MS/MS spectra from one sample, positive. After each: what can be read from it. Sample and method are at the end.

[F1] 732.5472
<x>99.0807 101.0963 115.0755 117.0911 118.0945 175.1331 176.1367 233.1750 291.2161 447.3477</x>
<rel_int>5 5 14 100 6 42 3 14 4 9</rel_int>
<label>"C6H11O+" "C6H13O+" "C6H11O2+" "C6H13O2+" "" "C9H19O3+" "" "C12H25O4+" "" ""</label>
Annotation?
[M+NH4]+ of C36H74O13; best candidate, uncertain: PPG (12), CC(O)COC(C)COC(C)COC(C)COC(C)COC(C)COC(C)COC(C)COC(C)COC(C)COC(C)COC(C)CO. Confidence 0.68. Observed at 2.1 min.
Structure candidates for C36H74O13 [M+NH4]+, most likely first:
68% PPG (12), CC(O)COC(C)COC(C)COC(C)COC(C)COC(C)COC(C)COC(C)COC(C)COC(C)COC(C)COC(C)CO
5% OCCCOCCCOCCCOCCCOCCCOCCCOCCCOCCCOCCCOCCCOCCCOCCCO
27% other

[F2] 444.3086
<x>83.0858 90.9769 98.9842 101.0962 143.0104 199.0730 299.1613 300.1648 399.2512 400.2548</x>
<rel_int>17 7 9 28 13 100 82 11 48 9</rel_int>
<label>"C6H11+" "" "H4O4P+" "C6H13O+" "C2H8O5P+" "C6H16O5P+" "C12H28O6P+" "" "C18H40O7P+ (C2H7N lost)" ""</label>
What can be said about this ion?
C20H47NO7P+; most likely C20H43O7P as [M+NH4]+. No structure assigned. Confidence 0.85. Observed at 2.3 min.
Structure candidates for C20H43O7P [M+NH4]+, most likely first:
10% CCCCCCOCCOP(=O)(OCCOCCCC)OCCOCCCC (in silico)
90% other

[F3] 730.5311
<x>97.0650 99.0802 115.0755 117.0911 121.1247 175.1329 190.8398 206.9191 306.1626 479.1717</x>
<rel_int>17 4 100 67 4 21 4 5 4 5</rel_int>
<label>"C6H9O+" "C6H11O+" "C6H11O2+" "C6H13O2+" "" "C9H19O3+" "" "" "" ""</label>
Annotation?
C36H76NO13+; most likely C36H72O13 as [M+NH4]+. No structure assigned. Confidence 0.77. Observed at 2.2 min.
Structure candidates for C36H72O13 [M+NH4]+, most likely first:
11% CC(O)COC(C)COC(C)COC(C)COC(C)COC(C)COC(C)COC(C)COC(C)COC(C)COC(C)COCC1CO1 (in silico)
89% other

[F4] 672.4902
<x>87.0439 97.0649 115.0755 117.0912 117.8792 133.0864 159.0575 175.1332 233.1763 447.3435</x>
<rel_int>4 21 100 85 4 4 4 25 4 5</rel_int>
<label>"C4H7O2+" "C6H9O+" "C6H11O2+" "C6H13O2+" "" "C6H13O3+" "" "C9H19O3+" "" ""</label>
Identity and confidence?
C33H70NO12+; most likely C33H66O12 as [M+NH4]+. No structure assigned. Confidence 0.85. Observed at 2.1 min.
Structure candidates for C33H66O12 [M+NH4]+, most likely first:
13% CC(O)COC(C)COC(C)COC(C)COC(C)COC(C)COC(C)COC(C)COC(C)COC(C)COCC1CO1 (in silico)
87% other

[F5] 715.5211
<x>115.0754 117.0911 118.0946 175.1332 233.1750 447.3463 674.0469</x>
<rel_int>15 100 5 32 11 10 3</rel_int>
<label>"C6H11O2+" "C6H13O2+" "" "C9H19O3+" "C12H25O4+" "" ""</label>
What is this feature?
[M+H]+ of C36H74O13; best candidate, uncertain: PPG (12), CC(O)COC(C)COC(C)COC(C)COC(C)COC(C)COC(C)COC(C)COC(C)COC(C)COC(C)COC(C)CO. Confidence 0.68. Observed at 2.1 min.
Structure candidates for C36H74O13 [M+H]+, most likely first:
68% PPG (12), CC(O)COC(C)COC(C)COC(C)COC(C)COC(C)COC(C)COC(C)COC(C)COC(C)COC(C)COC(C)CO
32% other

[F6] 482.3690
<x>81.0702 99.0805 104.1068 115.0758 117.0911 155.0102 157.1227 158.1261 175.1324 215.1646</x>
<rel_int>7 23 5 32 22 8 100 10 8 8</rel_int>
<label>"C6H9+" "C6H11O+" "" "C6H11O2+" "C6H13O2+" "" "C9H17O2+" "" "C9H19O3+" "C12H23O3+"</label>
What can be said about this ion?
C24H52NO8+; most likely C24H48O8 as [M+NH4]+. No structure assigned. Class: Organooxygen compounds. Confidence 0.84. Observed at 2.1 min.
Structure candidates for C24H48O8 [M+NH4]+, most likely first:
18% C=CCOCC(C)OCC(C)OCC(C)OCC(C)OCC(C)OCC(C)OCC(C)O (in silico)
3% C=CCOC(C)COC(C)COC(C)COC(C)COC(C)COC(C)COC(C)CO (in silico)
79% other

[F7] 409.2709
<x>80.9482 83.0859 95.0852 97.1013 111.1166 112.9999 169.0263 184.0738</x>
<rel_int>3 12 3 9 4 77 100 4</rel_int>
<label>"" "C6H11+" "" "C7H13+" "" "CH6O4P+" "C4H10O5P+" ""</label>
What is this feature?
C20H42O6P+; most likely C20H41O6P as [M+H]+. No structure assigned. Confidence 0.87. Observed at 2.2 min.
Structure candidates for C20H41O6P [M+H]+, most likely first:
19% CCCCCCCCCCCCCCCC1OCC(COP(=O)(O)OC)O1 (in silico)
81% other

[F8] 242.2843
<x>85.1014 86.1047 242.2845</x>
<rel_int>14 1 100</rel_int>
<label>"C6H13+" "" "C16H36N+ precursor"</label>
Best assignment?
Composition C16H36N+; not identified further. Confidence 1.00. Observed at 2.3 min.

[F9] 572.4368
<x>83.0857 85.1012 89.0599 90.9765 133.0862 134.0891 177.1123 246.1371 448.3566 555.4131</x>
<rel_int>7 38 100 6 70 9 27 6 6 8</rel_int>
<label>"C6H11+" "C6H13+" "C4H9O2+" "" "C6H13O3+" "" "C8H17O4+" "" "" "C28H59O10+ (NH3 lost)"</label>
Annotation?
[M+NH4]+ of C28H58O10; a weak lead is CCCCCCCCCCOCCOCCOCCOCCOCCOCCOCCOCCOCCO or something close to it. Confidence 0.52. Observed at 2.2 min.
Structure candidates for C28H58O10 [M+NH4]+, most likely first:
31% CCCCCCCCCCOCCOCCOCCOCCOCCOCCOCCOCCOCCO
4% CC(C)CCCCCCCOCCOCCOCCOCCOCCOCCOCCOCCOCCO
65% other

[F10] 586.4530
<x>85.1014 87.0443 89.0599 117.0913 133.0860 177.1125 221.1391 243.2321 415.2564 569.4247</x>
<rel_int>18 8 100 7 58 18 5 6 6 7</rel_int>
<label>"C6H13+" "C4H7O2+" "C4H9O2+" "C6H13O2+" "C6H13O3+" "C8H17O4+" "C10H21O5+" "C15H31O2+" "C18H39O10+" "C29H61O10+ (NH3 lost)"</label>
What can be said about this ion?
[M+NH4]+ of C29H60O10; probably CCCCCCCCCCCOCCOCCOCCOCCOCCOCCOCCOCCOCCO or a near isomer. Confidence 0.70. Observed at 2.4 min.
Structure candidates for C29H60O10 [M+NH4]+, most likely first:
70% CCCCCCCCCCCOCCOCCOCCOCCOCCOCCOCCOCCOCCO
30% other

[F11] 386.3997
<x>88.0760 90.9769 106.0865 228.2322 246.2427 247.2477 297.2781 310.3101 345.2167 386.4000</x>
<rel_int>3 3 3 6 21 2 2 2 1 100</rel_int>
<label>"C4H10NO+" "" "C4H12NO2+" "C14H30NO+" "C14H32NO2+" "" "" "" "" "C24H52NO2+ precursor"</label>
Best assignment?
[M]+ of C24H52NO2; a weak lead is didecyl-bis(2-hydroxyethyl)azanium, CCCCCCCCCC[N+](CCO)(CCO)CCCCCCCCCC or something close to it. This scan alone may not settle the call. Confidence 0.67. Observed at 2.3 min.
Structure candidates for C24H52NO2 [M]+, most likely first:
67% didecyl-bis(2-hydroxyethyl)azanium, CCCCCCCCCC[N+](CCO)(CCO)CCCCCCCCCC
33% other

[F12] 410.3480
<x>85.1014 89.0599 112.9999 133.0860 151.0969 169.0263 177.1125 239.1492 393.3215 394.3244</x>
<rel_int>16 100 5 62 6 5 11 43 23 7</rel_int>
<label>"C6H13+" "" "" "" "C6H15O4+" "" "" "C10H23O6+" "C21H45O6+ (NH3 lost)" ""</label>
Best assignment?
[M+NH4]+ of C21H44O6; a weak lead is 2-[2-[2-[2-(2-undecoxyethoxy)ethoxy]ethoxy]ethoxy]ethanol, CCCCCCCCCCCOCCOCCOCCOCCOCCO or something close to it. Confidence 0.66. Observed at 2.4 min.
Structure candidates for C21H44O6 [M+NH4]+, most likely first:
66% 2-[2-[2-[2-(2-undecoxyethoxy)ethoxy]ethoxy]ethoxy]ethanol, CCCCCCCCCCCOCCOCCOCCOCCOCCO
5% CC(C)CCCCCCCCOCCOCCOCCOCCOCCO
29% other

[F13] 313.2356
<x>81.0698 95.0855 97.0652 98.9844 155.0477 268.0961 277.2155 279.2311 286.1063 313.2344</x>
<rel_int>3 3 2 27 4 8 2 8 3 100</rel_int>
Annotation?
Ion formula probably C16H34NaO4+. Another ion of the same compound would help confirm this. Observed at 2.2 min.

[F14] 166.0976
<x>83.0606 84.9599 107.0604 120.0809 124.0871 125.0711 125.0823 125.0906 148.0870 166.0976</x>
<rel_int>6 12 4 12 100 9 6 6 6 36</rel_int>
<label>"C4H7N2+ (C4H5NO lost)" "" "" "" "C6H10N3+ (C2H2O lost)" "C6H9N2O+ (C2H3N lost)" "" "" "C8H10N3+ (H2O lost)" "C8H12N3O+ precursor"</label>
What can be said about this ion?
C8H12N3O+; most likely C8H11N3O as [M+H]+. No structure assigned. Confidence 0.85. Observed at 2.2 min.

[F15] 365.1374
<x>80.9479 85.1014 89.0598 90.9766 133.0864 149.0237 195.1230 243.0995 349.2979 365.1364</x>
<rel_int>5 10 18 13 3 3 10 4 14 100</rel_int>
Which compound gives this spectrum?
Ion formula probably C20H22NaO5+. Another ion of the same compound would help confirm this. Observed at 2.3 min.

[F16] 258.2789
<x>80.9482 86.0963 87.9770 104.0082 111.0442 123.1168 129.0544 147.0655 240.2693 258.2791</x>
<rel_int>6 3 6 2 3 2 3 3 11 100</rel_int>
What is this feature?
Composition C16H36NO+; not identified further. Observed at 2.1 min.

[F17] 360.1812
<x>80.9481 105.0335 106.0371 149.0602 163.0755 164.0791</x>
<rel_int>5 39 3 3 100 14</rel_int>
<label>"" "C7H5O+" "" "" "C10H11O2+" ""</label>
Annotation?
[M+NH4]+ of C20H22O5; best candidate, uncertain: Di(propylene glycol) dibenzoate, CC(COCC(C)OC(=O)c1ccccc1)OC(=O)c1ccccc1. Confidence 0.63. Observed at 2.3 min.
Structure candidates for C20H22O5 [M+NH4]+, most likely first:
63% Di(propylene glycol) dibenzoate, CC(COCC(C)OC(=O)c1ccccc1)OC(=O)c1ccccc1
14% 2-(2-benzoyloxypropoxy)propyl benzoate, CC(COC(=O)c1ccccc1)OCC(C)OC(=O)c1ccccc1
6% 2-(1-benzoyloxypropan-2-yloxy)propyl benzoate, CC(COC(=O)c1ccccc1)OC(C)COC(=O)c1ccccc1
4% 3-(3-benzoyloxypropoxy)propyl benzoate, O=C(OCCCOCCCOC(=O)c1ccccc1)c1ccccc1
13% other

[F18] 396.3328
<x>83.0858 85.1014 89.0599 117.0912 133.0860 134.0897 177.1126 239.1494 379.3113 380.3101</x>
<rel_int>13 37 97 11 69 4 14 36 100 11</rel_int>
<label>"C6H11+" "C6H13+" "C4H9O2+" "C6H13O2+" "C6H13O3+" "" "C8H17O4+" "C10H23O6+" "" ""</label>
Annotation?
Composition C20H46NO6+; not identified further. Confidence 1.00. Observed at 2.2 min.

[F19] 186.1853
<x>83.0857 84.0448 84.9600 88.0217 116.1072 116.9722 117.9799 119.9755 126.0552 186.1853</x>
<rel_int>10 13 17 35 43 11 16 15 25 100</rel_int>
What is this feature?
C11H24NO+; most likely C11H23NO as [M+H]+. No structure assigned. Observed at 2.1 min.

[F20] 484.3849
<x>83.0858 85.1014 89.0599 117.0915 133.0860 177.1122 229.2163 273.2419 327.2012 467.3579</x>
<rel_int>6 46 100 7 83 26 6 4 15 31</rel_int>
<label>"C6H11+" "C6H13+" "C4H9O2+" "C6H13O2+" "C6H13O3+" "C8H17O4+" "C14H29O2+" "" "C14H31O8+" "C24H51O8+ (NH3 lost)"</label>
What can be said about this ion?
[M+NH4]+ of C24H50O8; a weak lead is CCCCCCCCCCOCCOCCOCCOCCOCCOCCOCCO or something close to it. Class: Organooxygen compounds. Confidence 0.53. Observed at 2.2 min.
Structure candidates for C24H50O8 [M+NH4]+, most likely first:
38% CCCCCCCCCCOCCOCCOCCOCCOCCOCCOCCO
62% other

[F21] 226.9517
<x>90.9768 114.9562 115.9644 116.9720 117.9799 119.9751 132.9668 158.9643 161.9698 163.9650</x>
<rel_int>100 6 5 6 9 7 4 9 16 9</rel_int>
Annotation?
Likely inorganic or metal-containing ion. Confidence 0.80. Observed at 2.2 min.

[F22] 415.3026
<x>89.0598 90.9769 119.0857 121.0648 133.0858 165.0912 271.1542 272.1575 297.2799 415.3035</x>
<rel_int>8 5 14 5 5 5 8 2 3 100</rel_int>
<label>"" "" "C9H11+" "C8H9O+" "" "C10H13O2+" "" "" "C19H37O2+" "C21H44NaO6+ precursor"</label>
What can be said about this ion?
[M+Na]+ of C21H44O6; a weak lead is 2-[2-[2-[2-(2-undecoxyethoxy)ethoxy]ethoxy]ethoxy]ethanol, CCCCCCCCCCCOCCOCCOCCOCCOCCO or something close to it. Another ion of the same compound would help confirm this. Confidence 0.60. Observed at 2.4 min.

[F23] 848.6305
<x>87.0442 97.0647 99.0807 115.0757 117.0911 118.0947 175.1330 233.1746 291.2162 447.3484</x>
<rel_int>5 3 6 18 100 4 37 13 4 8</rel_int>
<label>"C4H7O2+" "" "C6H11O+" "C6H11O2+" "C6H13O2+" "" "C9H19O3+" "C12H25O4+" "" "C28H47O4+"</label>
Best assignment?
Likely CC(O)COC(C)COC(C)COC(C)COC(C)COC(C)COC(C)COC(C)COC(C)COC(C)COC(C)COC(C)COC(C)COC(C)CO (C42H86O15, [M+NH4]+). Confidence 0.78. Observed at 2.3 min.
Structure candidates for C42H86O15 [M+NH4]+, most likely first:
78% CC(O)COC(C)COC(C)COC(C)COC(C)COC(C)COC(C)COC(C)COC(C)COC(C)COC(C)COC(C)COC(C)COC(C)CO
22% other

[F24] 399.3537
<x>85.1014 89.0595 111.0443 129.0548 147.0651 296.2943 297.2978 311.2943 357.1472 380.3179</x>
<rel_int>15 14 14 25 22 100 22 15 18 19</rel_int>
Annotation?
Small ions: 89.0595 C4H9O2+, 85.1014 C6H13+. Observed at 2.2 min.

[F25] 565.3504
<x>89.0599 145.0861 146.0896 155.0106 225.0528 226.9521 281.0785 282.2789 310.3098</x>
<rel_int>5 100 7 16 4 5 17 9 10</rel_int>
<label>"C4H9O2+" "C7H13O3+" "" "C3H8O5P+" "C7H14O6P+" "" "C10H18O7P+" "" ""</label>
Which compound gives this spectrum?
Ion formula probably C28H54O9P+. Observed at 2.3 min.

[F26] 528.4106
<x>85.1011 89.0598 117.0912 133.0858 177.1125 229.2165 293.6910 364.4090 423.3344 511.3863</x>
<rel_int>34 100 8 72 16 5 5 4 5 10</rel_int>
<label>"C6H13+" "C4H9O2+" "C6H13O2+" "C6H13O3+" "C8H17O4+" "C14H29O2+" "" "" "" "C26H55O9+ (NH3 lost)"</label>
Annotation?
[M+NH4]+ of C26H54O9; a weak lead is CCCCCCCCCCOCCOCCOCCOCCOCCOCCOCCOCCO or something close to it. Class: Organooxygen compounds. Confidence 0.52. Observed at 2.2 min.
Structure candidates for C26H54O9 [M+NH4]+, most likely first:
40% CCCCCCCCCCOCCOCCOCCOCCOCCOCCOCCOCCO
60% other

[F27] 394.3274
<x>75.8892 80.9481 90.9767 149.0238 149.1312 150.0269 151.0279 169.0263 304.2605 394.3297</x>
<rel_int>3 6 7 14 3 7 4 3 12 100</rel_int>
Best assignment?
Composition C22H45NNaO3+; not identified further. Another ion of the same compound would help confirm this. Observed at 2.3 min.

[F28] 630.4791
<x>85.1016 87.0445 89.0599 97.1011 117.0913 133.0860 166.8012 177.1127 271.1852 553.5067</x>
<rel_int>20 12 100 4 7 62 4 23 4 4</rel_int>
<label>"C6H13+" "C4H7O2+" "C4H9O2+" "C7H13+" "C6H13O2+" "C6H13O3+" "" "C8H17O4+" "" ""</label>
Annotation?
Ion formula probably C31H68NO11+. Class: Organooxygen compounds. Confidence 0.78. Observed at 2.4 min.
Structure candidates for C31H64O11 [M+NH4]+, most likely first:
30% CCCCCCCCCCCOCCOCCOCCOCCOCCOCCOCCOCCOCCOCCO
4% CCCCCCCCCCOCC(C)OCCOCCOCCOCCOCCOCCOCCOCCOCCO (in silico)
66% other

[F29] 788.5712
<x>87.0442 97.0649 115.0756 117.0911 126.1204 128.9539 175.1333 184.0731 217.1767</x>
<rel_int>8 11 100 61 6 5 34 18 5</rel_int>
<label>"C4H7O2+" "C6H9O+" "C6H11O2+" "C6H13O2+" "" "" "C9H19O3+" "C9H12O4+•" ""</label>
What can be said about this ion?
Ion formula probably C39H82NO14+. Confidence 0.65. Observed at 2.3 min.
Structure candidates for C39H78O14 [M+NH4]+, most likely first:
16% CC(O)COC(C)COC(C)COC(C)COC(C)COC(C)COC(C)COC(C)COC(C)COC(C)COC(C)COC(C)COCC1CO1 (in silico)
84% other

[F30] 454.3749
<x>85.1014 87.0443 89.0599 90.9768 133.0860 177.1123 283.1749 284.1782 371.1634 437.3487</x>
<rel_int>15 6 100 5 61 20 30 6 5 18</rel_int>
<label>"C6H13+" "C4H7O2+" "C4H9O2+" "" "C6H13O3+" "C8H17O4+" "C12H27O7+" "" "" "C23H49O7+ (NH3 lost)"</label>
What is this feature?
[M+NH4]+ of C23H48O7; a weak lead is CCCCCCCCCCCOCCOCCOCCOCCOCCOCCO or something close to it. Class: Organooxygen compounds. Confidence 0.66. Observed at 2.4 min.
Structure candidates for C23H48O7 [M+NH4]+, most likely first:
66% CCCCCCCCCCCOCCOCCOCCOCCOCCOCCO
34% other

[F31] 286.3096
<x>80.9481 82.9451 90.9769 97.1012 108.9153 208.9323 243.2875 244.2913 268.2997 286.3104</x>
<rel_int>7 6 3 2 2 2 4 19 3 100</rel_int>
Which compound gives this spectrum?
Losses from the precursor: H2O to 268.2997. Observed at 2.2 min.

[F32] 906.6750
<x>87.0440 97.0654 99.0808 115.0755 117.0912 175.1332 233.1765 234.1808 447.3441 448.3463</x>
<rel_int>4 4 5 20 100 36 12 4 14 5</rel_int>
<label>"C4H7O2+" "" "C6H11O+" "C6H11O2+" "C6H13O2+" "C9H19O3+" "C12H25O4+" "" "" ""</label>
What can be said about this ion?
Likely CC(O)COC(C)COC(C)COC(C)COC(C)COC(C)COC(C)COC(C)COC(C)COC(C)COC(C)COC(C)COC(C)COC(C)COC(C)CO (C45H92O16, [M+NH4]+). Class: Organooxygen compounds. Confidence 0.76. Observed at 2.4 min.
Structure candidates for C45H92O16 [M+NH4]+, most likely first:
76% CC(O)COC(C)COC(C)COC(C)COC(C)COC(C)COC(C)COC(C)COC(C)COC(C)COC(C)COC(C)COC(C)COC(C)COC(C)CO
24% other

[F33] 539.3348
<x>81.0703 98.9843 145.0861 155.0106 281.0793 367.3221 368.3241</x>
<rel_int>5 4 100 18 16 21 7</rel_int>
<label>"C6H9+" "H4O4P+" "C7H13O3+" "C3H8O5P+" "" "C23H43O3+" ""</label>
What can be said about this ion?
Ion formula probably C26H52O9P+. Observed at 2.1 min.

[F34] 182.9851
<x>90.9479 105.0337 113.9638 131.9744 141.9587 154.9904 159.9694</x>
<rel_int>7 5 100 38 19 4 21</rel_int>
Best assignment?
Likely inorganic or metal-containing ion. Confidence 0.80. Observed at 2.1 min.

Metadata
Instrument: Q Exactive
Study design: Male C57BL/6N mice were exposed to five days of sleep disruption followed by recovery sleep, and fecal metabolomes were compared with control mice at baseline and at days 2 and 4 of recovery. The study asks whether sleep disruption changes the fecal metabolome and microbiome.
Method: C18 UHPLC, Q Exactive, positive mode
Run type: blank
Study: Mouse Sleep Disruption Study and Intervation
